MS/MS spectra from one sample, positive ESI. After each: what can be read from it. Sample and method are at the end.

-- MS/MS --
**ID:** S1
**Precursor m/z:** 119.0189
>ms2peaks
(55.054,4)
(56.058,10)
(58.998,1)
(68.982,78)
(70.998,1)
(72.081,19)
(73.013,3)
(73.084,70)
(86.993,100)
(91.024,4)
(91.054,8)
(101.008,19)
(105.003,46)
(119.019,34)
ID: Reads as magnesium adduct ion (MgC2H7O4+). Estimated probability 0.95. Retention time: 0.3 min.

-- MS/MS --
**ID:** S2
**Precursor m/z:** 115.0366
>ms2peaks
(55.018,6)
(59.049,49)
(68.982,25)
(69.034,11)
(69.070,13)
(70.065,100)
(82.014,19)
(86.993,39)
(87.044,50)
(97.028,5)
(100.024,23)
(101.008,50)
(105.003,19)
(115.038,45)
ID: Reads as magnesium adduct ion (MgC5H8Na+). Estimated probability 0.68. Retention time: 0.4 min.

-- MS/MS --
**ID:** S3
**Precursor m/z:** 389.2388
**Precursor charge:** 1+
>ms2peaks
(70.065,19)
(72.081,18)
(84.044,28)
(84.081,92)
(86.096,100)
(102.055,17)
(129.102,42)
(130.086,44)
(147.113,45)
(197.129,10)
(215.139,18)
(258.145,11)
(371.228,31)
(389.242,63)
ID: [M+H]+ of C17H32N4O6; a weak lead is glutamylleucyllysine, CC(C)CC(NC(=O)C(N)CCC(=O)O)C(=O)NC(CCCCN)C(=O)O or something close to it. Likely class: Polypeptides. Estimated probability 0.52. Retention time: 0.4 min.
Possible structures for C17H32N4O6 [M+H]+ (probability): 0.21 glutamylleucyllysine, CC(C)CC(NC(=O)C(N)CCC(=O)O)C(=O)NC(CCCCN)C(=O)O | 0.09 leucylglutamyllysine, CC(C)CC(N)C(=O)NC(CCC(=O)O)C(=O)NC(CCCCN)C(=O)O | 0.06 glutamylisoleucyllysine, CCC(C)C(NC(=O)C(N)CCC(=O)O)C(=O)NC(CCCCN)C(=O)O | 0.04 IEK, CCC(C)C(N)C(=O)NC(CCC(=O)O)C(=O)NC(CCCCN)C(=O)O | 0.60 something else
Peak assignments: m/z 389.242 precursor | m/z 371.228 C17H31N4O5+ (H2O lost) | m/z 258.145 C11H20N3O4+ | m/z 215.139 C10H19N2O3+ | m/z 197.129 C10H17N2O2+ | m/z 147.113 C6H15N2O2+ | m/z 130.086 C6H12NO2+ | m/z 129.102 C6H13N2O+ | m/z 102.055 C4H8NO2+ | m/z 86.096 C5H12N+ | m/z 84.081 C5H10N+ | m/z 84.044 C4H6NO+ | m/z 72.081 C4H10N+ | m/z 70.065 C4H8N+

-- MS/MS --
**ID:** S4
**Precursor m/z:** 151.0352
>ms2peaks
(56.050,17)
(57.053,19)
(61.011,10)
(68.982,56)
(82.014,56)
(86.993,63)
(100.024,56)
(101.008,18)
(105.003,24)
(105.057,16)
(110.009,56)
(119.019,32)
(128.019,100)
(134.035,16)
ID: Reads as magnesium adduct ion (MgC5H7N2O2+). Estimated probability 0.51. Retention time: 0.4 min.

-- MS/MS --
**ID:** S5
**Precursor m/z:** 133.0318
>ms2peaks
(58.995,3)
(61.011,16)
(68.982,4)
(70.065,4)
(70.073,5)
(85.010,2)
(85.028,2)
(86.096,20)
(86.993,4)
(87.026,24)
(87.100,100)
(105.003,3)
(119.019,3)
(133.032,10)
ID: Precursor loses CH2O2 to 87.026. Retention time: 0.4 min.

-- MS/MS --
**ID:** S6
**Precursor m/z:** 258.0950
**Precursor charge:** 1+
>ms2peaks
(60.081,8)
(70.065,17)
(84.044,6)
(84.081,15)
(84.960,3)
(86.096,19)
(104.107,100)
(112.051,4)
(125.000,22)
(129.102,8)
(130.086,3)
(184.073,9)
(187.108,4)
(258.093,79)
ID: Candidate ion formulas, none certain: C15H16NOS+, score 0.15; C9H17NNaO6+, score 0.13. Small ions: 104.107 C5H14NO+, 86.096 C5H12N+, 84.081 C5H10N+, 84.044 C4H6NO+, 70.065 C4H8N+, 60.081 C3H10N+. Often a marker: 104.107 (choline), 84.081 (lysine or pipecolate immonium), 70.065 (proline immonium); isomers are possible. Retention time: 0.4 min.

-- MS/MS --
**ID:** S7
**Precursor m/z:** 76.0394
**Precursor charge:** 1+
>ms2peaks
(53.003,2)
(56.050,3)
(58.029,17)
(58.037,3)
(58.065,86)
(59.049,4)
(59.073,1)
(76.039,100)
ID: Likely formula C2H5NO2 ([M+H]+, ion C2H6NO2+). Retention time: 0.4 min.

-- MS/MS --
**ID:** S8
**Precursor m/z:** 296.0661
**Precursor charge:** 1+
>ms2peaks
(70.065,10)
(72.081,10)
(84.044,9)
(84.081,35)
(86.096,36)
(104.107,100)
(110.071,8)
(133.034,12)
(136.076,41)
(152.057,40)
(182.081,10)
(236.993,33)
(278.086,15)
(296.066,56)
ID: Tentatively Glycero-3-phosphocholine, C[N+](C)(C)CCOP(=O)([O-])OCC(O)CO (C8H20NO6P, [M+K]+). Estimated probability 0.68. Retention time: 0.4 min.
Possible structures for C8H20NO6P [M+K]+ (probability): 0.68 Glycero-3-phosphocholine, C[N+](C)(C)CCOP(=O)([O-])OCC(O)CO | 0.32 something else
Peak assignments: m/z 296.066 precursor | m/z 236.993 C5H11KO6P+ (C3H9N lost) | m/z 136.076 C8H10NO+ | m/z 104.107 C5H14NO+ | m/z 86.096 C5H12N+ | m/z 84.081 C5H10N+ | m/z 84.044 C4H6NO+ | m/z 72.081 C4H10N+ | m/z 70.065 C4H8N+

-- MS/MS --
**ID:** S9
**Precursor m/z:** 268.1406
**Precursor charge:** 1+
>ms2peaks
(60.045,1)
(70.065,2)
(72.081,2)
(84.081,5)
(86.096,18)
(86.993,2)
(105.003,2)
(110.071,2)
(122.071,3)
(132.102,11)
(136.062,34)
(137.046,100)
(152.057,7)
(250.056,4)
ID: Likely formula C11H17N5O3 ([M+H]+, ion C11H18N5O3+). Likely class: Carboxylic acids and derivatives. Estimated probability 0.89. Retention time: 0.4 min.
Peak assignments: m/z 152.057 C5H6N5O+ | m/z 137.046 C5H5N4O+ | m/z 136.062 C5H6N5+ | m/z 132.102 C6H14NO2+ | m/z 86.096 C5H12N+ | m/z 84.081 C5H10N+

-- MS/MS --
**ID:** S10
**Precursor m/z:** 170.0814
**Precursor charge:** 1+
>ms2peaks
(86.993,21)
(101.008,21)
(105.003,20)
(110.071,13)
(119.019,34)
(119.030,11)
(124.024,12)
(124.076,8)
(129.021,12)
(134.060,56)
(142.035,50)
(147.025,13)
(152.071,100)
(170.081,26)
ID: Likely formula C8H11NO3 ([M+H]+, ion C8H12NO3+). Retention time: 0.4 min.

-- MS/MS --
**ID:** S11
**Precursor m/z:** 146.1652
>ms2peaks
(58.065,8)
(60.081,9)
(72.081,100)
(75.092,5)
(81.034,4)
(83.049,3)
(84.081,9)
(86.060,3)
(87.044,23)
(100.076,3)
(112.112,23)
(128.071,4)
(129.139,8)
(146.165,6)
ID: Likely spermidine, NCCCCNCCCN (C7H19N3, [M+H]+). Estimated probability 0.88. Retention time: 0.4 min.
Possible structures for C7H19N3 [M+H]+ (probability): 0.88 spermidine, NCCCCNCCCN | 0.12 something else
Peak assignments: m/z 146.165 precursor | m/z 129.139 C7H17N2+ (NH3 lost) | m/z 75.092 C3H11N2+ (C4H9N lost) | m/z 72.081 C4H10N+ (*CCCCN) | m/z 60.081 C3H10N+ (C4H10N2 lost) | m/z 58.065 C3H8N+ (C4H12N2 lost)

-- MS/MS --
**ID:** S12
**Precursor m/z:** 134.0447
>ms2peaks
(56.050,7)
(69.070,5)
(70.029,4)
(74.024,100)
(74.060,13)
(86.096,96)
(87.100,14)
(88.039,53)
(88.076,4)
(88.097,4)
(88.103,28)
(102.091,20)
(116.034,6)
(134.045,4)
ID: Likely Aspartic acid, NC(CC(=O)O)C(=O)O (C4H7NO4, [M+H]+). Likely class: Carboxylic acids and derivatives. Estimated probability 0.87. Retention time: 0.4 min.
Possible structures for C4H7NO4 [M+H]+ (probability): 0.87 Aspartic acid, NC(CC(=O)O)C(=O)O | 0.13 something else
Peak assignments: m/z 134.045 precursor | m/z 116.034 C4H6NO3+ (H2O lost) | m/z 88.039 C3H6NO2+ (CH2O2 lost) | m/z 74.024 C2H4NO2+ (C2H4O2 lost) | m/z 56.050 C3H6N+ (CH2O4 lost)

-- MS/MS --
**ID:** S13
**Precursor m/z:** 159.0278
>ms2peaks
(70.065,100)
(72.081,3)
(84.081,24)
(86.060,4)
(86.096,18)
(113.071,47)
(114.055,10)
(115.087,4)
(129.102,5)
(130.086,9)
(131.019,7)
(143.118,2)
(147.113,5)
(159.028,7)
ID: Not annotated. Retention time: 0.4 min.

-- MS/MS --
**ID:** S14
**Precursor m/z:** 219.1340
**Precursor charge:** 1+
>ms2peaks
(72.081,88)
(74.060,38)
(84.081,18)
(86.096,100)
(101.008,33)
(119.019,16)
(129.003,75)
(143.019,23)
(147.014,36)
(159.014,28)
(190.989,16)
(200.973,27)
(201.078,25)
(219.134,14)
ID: Likely formula C9H18N2O4 ([M+H]+, ion C9H19N2O4+). Retention time: 0.4 min.

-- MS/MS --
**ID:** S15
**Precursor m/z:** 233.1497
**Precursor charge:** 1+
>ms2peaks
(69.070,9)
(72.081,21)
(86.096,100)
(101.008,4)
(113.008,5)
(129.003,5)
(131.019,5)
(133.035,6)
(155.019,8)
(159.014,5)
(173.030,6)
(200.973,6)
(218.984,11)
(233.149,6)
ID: Likely formula C10H20N2O4 ([M+H]+, ion C10H21N2O4+). Likely class: Carboxylic acids and derivatives. Estimated probability 0.86. Retention time: 0.4 min.
Possible structures for C10H20N2O4 [M+H]+ (probability): 0.15 Ile-Thr, CCC(C)C(N)C(=O)NC(C(=O)O)C(C)O | 0.85 something else
Peak assignments: m/z 233.149 precursor | m/z 86.096 C5H12N+ | m/z 72.081 C4H10N+ | m/z 69.070 C5H9+

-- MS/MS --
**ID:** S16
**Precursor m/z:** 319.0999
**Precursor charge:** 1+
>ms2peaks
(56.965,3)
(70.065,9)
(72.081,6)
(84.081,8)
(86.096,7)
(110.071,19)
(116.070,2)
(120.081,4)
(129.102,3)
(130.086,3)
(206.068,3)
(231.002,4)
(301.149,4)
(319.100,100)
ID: Small ions: 130.086 C6H12NO2+, 129.102 C6H13N2O+, 116.070 C5H10NO2+, 110.071 C5H8N3+, 86.096 C5H12N+, 84.081 C5H10N+, 72.081 C4H10N+, 70.065 C4H8N+. Often a marker: 110.071 (histidine immonium), 86.096 (leucine or isoleucine immonium), 84.081 (lysine or pipecolate immonium); isomers are possible. Retention time: 0.4 min.

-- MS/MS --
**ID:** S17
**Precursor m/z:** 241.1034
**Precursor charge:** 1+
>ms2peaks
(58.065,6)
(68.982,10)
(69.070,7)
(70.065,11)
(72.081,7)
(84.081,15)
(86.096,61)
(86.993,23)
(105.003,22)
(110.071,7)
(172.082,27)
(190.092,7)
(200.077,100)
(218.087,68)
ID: Small ions: 110.071 C5H8N3+, 69.070 C5H9+. Retention time: 0.4 min.

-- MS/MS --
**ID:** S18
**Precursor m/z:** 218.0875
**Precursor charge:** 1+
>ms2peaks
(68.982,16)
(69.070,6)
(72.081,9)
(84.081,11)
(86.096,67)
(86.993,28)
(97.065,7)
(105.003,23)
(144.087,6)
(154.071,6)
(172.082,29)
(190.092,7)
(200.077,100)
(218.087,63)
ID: Precursor loses H2O to 200.077, CH2O2 to 172.082. Retention time: 0.4 min.

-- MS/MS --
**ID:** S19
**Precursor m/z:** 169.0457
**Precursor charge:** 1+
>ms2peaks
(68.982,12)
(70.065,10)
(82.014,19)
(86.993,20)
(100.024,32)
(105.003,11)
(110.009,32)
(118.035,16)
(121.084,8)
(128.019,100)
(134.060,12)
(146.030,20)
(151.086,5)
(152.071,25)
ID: Reads as magnesium adduct ion (MgC5H9N2O3+). This scan alone may not settle the call. Estimated probability 0.91. Retention time: 0.4 min.

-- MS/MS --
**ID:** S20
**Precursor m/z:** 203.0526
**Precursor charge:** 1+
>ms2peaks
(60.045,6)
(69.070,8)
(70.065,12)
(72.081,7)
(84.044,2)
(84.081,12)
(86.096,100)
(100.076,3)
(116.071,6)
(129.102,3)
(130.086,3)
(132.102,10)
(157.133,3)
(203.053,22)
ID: Small ions: 60.045 C2H6NO+. Retention time: 0.4 min.

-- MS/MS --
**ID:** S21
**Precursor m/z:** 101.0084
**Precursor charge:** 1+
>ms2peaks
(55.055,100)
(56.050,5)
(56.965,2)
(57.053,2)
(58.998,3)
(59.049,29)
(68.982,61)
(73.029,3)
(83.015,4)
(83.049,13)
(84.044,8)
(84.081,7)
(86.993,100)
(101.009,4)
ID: Reads as magnesium adduct ion (MgC2H5O3+). Estimated probability 0.97. Retention time: 0.5 min.

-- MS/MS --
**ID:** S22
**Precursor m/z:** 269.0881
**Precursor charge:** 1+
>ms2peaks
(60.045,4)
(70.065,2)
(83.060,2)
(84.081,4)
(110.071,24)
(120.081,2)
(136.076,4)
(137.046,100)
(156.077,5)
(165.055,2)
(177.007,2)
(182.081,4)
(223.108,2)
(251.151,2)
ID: Likely Inosine, O=c1nc[nH]c2c1ncn2C1OC(CO)C(O)C1O (C10H12N4O5, [M+H]+). Likely class: Purine nucleosides. Estimated probability 0.78. Retention time: 0.5 min.
Possible structures for C10H12N4O5 [M+H]+ (probability): 0.78 Inosine, O=c1nc[nH]c2c1ncn2C1OC(CO)C(O)C1O | 0.04 Allopurinol riboside, OCC1OC(n2ncc3c(O)ncnc32)C(O)C1O | 0.18 something else
Peak assignments: m/z 182.081 C9H12NO3+ (CHN3O2 lost) | m/z 156.077 C6H10N3O2+ | m/z 137.046 C5H5N4O+ (*n1cnc2c(=O)nc[nH]c21) | m/z 136.076 C8H10NO+ | m/z 110.071 C5H8N3+ | m/z 84.081 C5H10N+ | m/z 60.045 C2H6NO+

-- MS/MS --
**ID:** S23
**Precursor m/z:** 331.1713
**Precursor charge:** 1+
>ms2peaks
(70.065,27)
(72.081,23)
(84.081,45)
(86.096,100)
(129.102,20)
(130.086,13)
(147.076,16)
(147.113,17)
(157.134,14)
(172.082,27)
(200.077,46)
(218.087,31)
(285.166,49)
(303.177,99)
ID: Precursor loses CO to 303.177, CH2O2 to 285.166. Small ions: 147.113 C6H15N2O2+, 130.086 C6H12NO2+, 129.102 C6H13N2O+, 86.096 C5H12N+, 84.081 C5H10N+, 72.081 C4H10N+, 70.065 C4H8N+. Often a marker: 86.096 (leucine or isoleucine immonium), 84.081 (lysine or pipecolate immonium), 70.065 (proline immonium); isomers are possible. Retention time: 0.5 min.

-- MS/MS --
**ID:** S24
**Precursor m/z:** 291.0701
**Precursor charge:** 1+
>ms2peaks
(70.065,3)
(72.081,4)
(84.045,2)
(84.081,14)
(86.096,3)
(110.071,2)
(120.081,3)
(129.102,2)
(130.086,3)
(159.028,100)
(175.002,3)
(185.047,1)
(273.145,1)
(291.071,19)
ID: Likely Inosine, O=c1nc[nH]c2c1ncn2C1OC(CO)C(O)C1O (C10H12N4O5, [M+Na]+). Likely class: Purine nucleosides. Estimated probability 0.73. Retention time: 0.5 min.
Possible structures for C10H12N4O5 [M+Na]+ (probability): 0.73 Inosine, O=c1nc[nH]c2c1ncn2C1OC(CO)C(O)C1O | 0.06 Allopurinol riboside, OCC1OC(n2ncc3c(O)ncnc32)C(O)C1O | 0.21 something else
Peak assignments: m/z 291.071 precursor | m/z 159.028 C5H4N4NaO+ | m/z 84.081 C5H10N+

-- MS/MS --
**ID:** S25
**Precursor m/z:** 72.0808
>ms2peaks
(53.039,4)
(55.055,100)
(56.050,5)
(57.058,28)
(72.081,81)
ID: Ion formula C4H10N+; adduct and structure open. Possibly formed in the source. Estimated probability 1.00. Retention time: 0.5 min.
Peak assignments: m/z 72.081 precursor | m/z 56.050 C3H6N+ (CH4 lost) | m/z 55.055 C4H7+ (NH3 lost)

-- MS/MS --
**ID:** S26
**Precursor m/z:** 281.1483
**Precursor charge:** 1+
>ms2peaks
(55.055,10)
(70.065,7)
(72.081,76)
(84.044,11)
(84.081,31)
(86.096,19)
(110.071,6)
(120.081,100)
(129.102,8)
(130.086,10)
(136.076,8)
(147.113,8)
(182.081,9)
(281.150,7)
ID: [M+H]+ of C14H20N2O4; a weak lead is Val-Tyr, CC(C)C(N)C(=O)NC(Cc1ccc(O)cc1)C(=O)O or something close to it. Likely class: Carboxylic acids and derivatives. Estimated probability 0.53. Retention time: 0.5 min.
Possible structures for C14H20N2O4 [M+H]+ (probability): 0.53 Val-Tyr, CC(C)C(N)C(=O)NC(Cc1ccc(O)cc1)C(=O)O | 0.47 something else
Peak assignments: m/z 281.150 precursor | m/z 182.081 C9H12NO3+ (C5H9NO lost) | m/z 147.113 C6H15N2O2+ | m/z 136.076 C8H10NO+ | m/z 130.086 C6H12NO2+ | m/z 129.102 C6H13N2O+ | m/z 120.081 C8H10N+ | m/z 86.096 C5H12N+ | m/z 84.081 C5H10N+ | m/z 84.044 C4H6NO+ | m/z 72.081 C4H10N+ | m/z 70.065 C4H8N+ | m/z 55.055 C4H7+

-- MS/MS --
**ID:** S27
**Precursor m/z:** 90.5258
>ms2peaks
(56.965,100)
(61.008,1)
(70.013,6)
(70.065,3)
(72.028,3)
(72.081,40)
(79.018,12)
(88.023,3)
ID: No confident match or formula. Retention time: 0.5 min.

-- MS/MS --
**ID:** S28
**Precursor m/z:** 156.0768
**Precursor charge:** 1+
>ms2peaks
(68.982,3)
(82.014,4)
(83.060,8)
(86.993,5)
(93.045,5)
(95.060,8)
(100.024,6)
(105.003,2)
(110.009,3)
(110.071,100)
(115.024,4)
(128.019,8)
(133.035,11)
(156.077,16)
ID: Tentatively histidine, NC(Cc1c[nH]cn1)C(=O)O (C6H9N3O2, [M+H]+). Likely class: Carboxylic acids and derivatives. This scan alone may not settle the call. Estimated probability 0.58. Retention time: 0.5 min.
Possible structures for C6H9N3O2 [M+H]+ (probability): 0.58 histidine, NC(Cc1c[nH]cn1)C(=O)O | 0.42 something else
Peak assignments: m/z 156.077 precursor | m/z 110.071 C5H8N3+ (CH2O2 lost) | m/z 95.060 C5H7N2+ (CH3NO2 lost) | m/z 93.045 C5H5N2+ (CH5NO2 lost) | m/z 83.060 C4H7N2+ (C2H3NO2 lost)

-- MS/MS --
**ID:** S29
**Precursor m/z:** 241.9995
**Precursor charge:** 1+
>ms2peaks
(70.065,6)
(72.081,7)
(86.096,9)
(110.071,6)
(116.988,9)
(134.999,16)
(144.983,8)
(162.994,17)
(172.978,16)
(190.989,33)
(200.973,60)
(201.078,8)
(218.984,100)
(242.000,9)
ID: Not annotated. Retention time: 0.5 min.

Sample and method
Species: Mus musculus
Acquired on: Q Exactive
Preparation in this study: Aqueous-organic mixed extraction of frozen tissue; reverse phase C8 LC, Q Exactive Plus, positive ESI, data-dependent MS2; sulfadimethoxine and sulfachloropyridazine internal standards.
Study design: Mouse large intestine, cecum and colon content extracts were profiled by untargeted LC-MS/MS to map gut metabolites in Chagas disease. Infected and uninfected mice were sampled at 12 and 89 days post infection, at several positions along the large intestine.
Sample metadata: treatment: Trypanosoma cruzi infection; time: 89 days post infection; method: reverse phase C8, positive ESI, Q Exactive Plus, ddMS2; material: colon contents
Study: Mice GIMap Large-Intestine Positive
